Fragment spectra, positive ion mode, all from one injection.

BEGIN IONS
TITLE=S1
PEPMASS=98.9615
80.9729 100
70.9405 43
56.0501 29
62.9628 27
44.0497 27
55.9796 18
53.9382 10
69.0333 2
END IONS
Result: Likely inorganic or metal-containing ion. (p = 0.80).

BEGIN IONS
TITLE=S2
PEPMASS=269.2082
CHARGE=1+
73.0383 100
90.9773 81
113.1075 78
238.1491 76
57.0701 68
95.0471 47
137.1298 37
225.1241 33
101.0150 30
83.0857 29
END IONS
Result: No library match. No formula scored well. Low-mass fragments fit 57.0701 C4H9+.

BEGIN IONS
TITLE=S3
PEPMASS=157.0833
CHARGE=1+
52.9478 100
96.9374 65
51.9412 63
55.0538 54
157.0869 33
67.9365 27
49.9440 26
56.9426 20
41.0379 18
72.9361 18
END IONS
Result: Likely inorganic or metal-containing ion. (p = 0.80).

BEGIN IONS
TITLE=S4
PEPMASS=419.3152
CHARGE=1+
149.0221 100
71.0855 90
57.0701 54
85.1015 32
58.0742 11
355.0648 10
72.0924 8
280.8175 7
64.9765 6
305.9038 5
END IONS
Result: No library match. Candidate ion formulas, none certain: C26H43O4+, score 0.75. Top candidate: [M+H]+ of C26H42O4. Under C26H43O4+: assigned ions: 149.0221 C8H5O3+, 85.1015 C6H13+, 71.0855 C5H11+, 57.0701 C4H9+.

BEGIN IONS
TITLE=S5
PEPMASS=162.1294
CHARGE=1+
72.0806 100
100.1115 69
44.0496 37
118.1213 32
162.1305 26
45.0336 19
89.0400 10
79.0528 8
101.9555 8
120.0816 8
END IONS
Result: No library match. No formula scored well. Low-mass fragments fit 100.1115 C6H14N+, 72.0806 C4H10N+, 44.0496 C2H6N+.

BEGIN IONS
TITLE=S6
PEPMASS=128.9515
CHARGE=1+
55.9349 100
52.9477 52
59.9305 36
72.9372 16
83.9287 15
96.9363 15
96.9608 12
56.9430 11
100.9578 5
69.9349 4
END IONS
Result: Likely inorganic or metal-containing ion. (p = 0.80).

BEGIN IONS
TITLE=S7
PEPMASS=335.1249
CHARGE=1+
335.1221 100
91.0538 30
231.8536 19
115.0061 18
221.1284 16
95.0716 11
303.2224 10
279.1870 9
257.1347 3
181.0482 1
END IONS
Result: [M+Na]+ of C19H20O4; a weak lead is Benzyl butyl phthalate, CCCCOC(=O)c1ccccc1C(=O)OCc1ccccc1 or something close to it.

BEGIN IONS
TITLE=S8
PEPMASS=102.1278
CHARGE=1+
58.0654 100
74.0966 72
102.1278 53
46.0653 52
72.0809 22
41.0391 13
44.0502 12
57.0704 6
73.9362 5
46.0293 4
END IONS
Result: [M+H]+ of C6H15N, probably Triethylamine, CCN(CC)CC. Class: Organonitrogen compounds. (p = 0.80).
Candidates for C6H15N [M+H]+, with the chance of each: Triethylamine, CCN(CC)CC: 0.80; none of these: 0.20
Peak formulas, by exact mass: 102.1278 C6H16N+ precursor; 74.0966 C4H12N+; 72.0809 C4H10N+; 58.0654 C3H8N+; 57.0704 C4H9+; 46.0653 C2H8N+; 44.0502 C2H6N+; 41.0391 C3H5+

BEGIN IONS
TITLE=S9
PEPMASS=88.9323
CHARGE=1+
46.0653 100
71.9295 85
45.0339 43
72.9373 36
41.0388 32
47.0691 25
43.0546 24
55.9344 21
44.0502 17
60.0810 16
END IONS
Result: Probably not a sample metabolite as such: iron adduct ion, FeHO2+. (p = 0.97).

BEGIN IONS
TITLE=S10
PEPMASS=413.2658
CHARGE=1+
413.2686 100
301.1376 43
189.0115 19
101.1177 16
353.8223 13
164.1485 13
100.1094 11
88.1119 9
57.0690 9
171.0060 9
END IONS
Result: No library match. No formula scored well. Low-mass fragments fit 88.1119 C5H14N+, 57.0690 C4H9+.

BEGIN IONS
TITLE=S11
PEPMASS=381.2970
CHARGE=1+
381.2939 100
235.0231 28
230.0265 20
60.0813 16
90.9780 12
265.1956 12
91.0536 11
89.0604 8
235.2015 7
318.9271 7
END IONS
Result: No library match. No formula scored well. Low-mass fragments fit 91.0536 C7H7+, 89.0604 C4H9O2+, 60.0813 C3H10N+.

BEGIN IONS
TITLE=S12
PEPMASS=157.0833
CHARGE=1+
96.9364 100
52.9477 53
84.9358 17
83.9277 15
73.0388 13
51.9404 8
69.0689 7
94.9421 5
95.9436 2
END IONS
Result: Likely inorganic or metal-containing ion. (p = 0.80).

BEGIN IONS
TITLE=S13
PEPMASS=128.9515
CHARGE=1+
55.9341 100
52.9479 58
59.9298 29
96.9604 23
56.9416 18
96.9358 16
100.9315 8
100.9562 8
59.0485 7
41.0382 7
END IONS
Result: Likely inorganic or metal-containing ion. (p = 0.80).

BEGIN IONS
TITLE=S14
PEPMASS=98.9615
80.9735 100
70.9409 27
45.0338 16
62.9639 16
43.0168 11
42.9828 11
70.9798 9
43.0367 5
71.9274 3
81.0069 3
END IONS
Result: Likely inorganic or metal-containing ion. (p = 0.80).

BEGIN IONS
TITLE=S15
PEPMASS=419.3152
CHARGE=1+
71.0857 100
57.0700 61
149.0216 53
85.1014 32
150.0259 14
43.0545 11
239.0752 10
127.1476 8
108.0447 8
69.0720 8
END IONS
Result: Tentative composition C26H43O4+. The call may need more than this one scan. (p = 0.77).
Peak formulas, by exact mass: 127.1476 C9H19+; 85.1014 C6H13+; 71.0857 C5H11+; 57.0700 C4H9+; 43.0545 C3H7+

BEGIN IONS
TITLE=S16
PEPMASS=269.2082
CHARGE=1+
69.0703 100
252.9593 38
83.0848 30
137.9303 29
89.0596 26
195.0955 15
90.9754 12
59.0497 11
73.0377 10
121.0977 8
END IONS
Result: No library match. No formula scored well. Low-mass fragments fit 89.0596 C4H9O2+, 69.0703 C5H9+, 59.0497 C3H7O+.

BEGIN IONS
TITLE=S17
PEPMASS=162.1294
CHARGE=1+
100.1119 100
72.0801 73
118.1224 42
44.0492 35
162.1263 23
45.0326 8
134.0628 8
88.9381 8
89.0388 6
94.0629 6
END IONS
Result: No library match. No formula scored well. Low-mass fragments fit 100.1119 C6H14N+, 89.0388 C7H5+, 72.0801 C4H10N+, 44.0492 C2H6N+.

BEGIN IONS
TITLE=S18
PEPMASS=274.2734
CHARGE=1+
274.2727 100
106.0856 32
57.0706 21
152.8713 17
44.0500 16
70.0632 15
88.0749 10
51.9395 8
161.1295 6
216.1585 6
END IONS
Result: Likely formula C16H35NO2 ([M+H]+, ion C16H36NO2+). (p = 0.87).
Candidates, with the chance of each: Lauryldiethanolamine, CCCCCCCCCCCCN(CCO)CCO as [M+H]+: 0.19; Palmitic acid, CCCCCCCCCCCCCCCC(=O)O as [M+NH4]+: 0.05; Methyl pentadecanoate, CCCCCCCCCCCCCCC(=O)OC as [M+NH4]+: 0.03; none of these: 0.73
Peak formulas, by exact mass: 274.2727 C16H36NO2+ precursor; 106.0856 C4H12NO2+; 88.0749 C4H10NO+; 57.0706 C4H9+; 44.0500 C2H6N+

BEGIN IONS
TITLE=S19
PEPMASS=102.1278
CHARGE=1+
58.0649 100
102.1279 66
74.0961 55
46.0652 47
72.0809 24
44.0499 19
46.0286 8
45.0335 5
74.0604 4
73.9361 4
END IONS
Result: [M+H]+ of C6H15N, probably Triethylamine, CCN(CC)CC. Class: Organonitrogen compounds. (p = 0.80).
Candidates for C6H15N [M+H]+, with the chance of each: Triethylamine, CCN(CC)CC: 0.80; none of these: 0.20
Peak formulas, by exact mass: 102.1279 C6H16N+ precursor; 74.0961 C4H12N+; 72.0809 C4H10N+; 58.0649 C3H8N+; 46.0652 C2H8N+; 44.0499 C2H6N+

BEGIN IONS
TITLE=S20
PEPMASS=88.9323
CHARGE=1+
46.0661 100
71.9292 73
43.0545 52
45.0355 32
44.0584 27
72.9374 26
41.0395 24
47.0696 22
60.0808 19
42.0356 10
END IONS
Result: Probably not a sample metabolite as such: iron adduct ion, FeHO2+. (p = 0.97).

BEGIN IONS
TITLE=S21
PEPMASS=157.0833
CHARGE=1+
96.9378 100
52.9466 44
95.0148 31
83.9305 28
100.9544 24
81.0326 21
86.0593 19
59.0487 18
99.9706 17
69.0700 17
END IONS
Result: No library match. No formula scored well. Low-mass fragments fit 86.0593 C4H8NO+, 59.0487 C3H7O+.

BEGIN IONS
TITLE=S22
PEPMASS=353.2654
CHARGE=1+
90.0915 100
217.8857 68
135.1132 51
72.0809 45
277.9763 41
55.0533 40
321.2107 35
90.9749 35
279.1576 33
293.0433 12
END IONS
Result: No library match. No formula scored well. Low-mass fragments fit 90.0915 C4H12NO+, 72.0809 C4H10N+, 55.0533 C4H7+.

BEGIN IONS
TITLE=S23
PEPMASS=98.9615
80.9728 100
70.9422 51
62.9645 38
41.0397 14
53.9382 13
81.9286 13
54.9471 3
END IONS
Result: Likely inorganic or metal-containing ion. (p = 0.80).

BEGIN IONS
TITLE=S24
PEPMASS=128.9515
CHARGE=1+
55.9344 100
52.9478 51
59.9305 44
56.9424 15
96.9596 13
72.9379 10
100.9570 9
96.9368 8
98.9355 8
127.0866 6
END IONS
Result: Likely inorganic or metal-containing ion. (p = 0.80).

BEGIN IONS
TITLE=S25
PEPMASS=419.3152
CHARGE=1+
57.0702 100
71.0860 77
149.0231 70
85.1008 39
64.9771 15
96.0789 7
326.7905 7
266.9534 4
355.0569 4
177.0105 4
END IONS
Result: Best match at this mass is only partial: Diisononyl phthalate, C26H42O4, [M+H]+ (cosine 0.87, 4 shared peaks). Candidate ion formulas, none certain: C26H43O4+, score 0.76. Top candidate: [M+H]+ of C26H42O4. Under C26H43O4+: fragments: 149.0231 C8H5O3+, 85.1008 C6H13+, 71.0860 C5H11+, 57.0702 C4H9+.

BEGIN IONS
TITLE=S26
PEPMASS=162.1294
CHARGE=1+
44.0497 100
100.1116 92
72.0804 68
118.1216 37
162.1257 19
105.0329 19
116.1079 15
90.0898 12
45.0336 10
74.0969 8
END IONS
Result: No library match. No formula scored well. Low-mass fragments fit 100.1116 C6H14N+, 72.0804 C4H10N+, 44.0497 C2H6N+.

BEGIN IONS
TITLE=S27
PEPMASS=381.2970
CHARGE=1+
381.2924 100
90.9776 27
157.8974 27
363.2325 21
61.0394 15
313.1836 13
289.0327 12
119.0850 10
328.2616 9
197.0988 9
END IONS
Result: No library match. No formula scored well. Low-mass fragments fit 119.0850 C9H11+.

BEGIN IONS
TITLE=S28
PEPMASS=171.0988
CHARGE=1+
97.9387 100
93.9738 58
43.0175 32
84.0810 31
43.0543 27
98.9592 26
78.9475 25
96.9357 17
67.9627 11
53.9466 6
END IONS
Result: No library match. No formula scored well. Low-mass fragments fit 43.0543 C3H7+.

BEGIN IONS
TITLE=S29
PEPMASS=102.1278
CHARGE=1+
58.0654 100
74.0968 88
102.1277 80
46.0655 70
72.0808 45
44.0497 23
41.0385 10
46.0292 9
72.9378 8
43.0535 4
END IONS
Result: [M+H]+ of C6H15N, probably Triethylamine, CCN(CC)CC. Class: Organonitrogen compounds. (p = 0.80).
Candidates for C6H15N [M+H]+, with the chance of each: Triethylamine, CCN(CC)CC: 0.80; none of these: 0.20
Peak formulas, by exact mass: 102.1277 C6H16N+ precursor; 74.0968 C4H12N+; 72.0808 C4H10N+; 58.0654 C3H8N+; 46.0655 C2H8N+; 44.0497 C2H6N+; 41.0385 C3H5+

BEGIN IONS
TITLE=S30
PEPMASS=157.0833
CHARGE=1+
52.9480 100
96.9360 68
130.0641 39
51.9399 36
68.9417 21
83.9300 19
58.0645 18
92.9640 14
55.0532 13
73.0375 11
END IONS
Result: Likely inorganic or metal-containing ion. (p = 0.80).

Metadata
Species: Homo sapiens
Mass spectrometer: 6545 Q-TOF LC/MS
Study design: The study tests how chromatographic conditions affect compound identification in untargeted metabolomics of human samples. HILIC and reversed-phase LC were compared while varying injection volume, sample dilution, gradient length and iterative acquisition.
Data set: Metabolomics Workbench ST001753 - GNPS Modifying Chromatography Conditions for Improved Unknown Feature Identification in Untargeted Metabolomics
MassIVE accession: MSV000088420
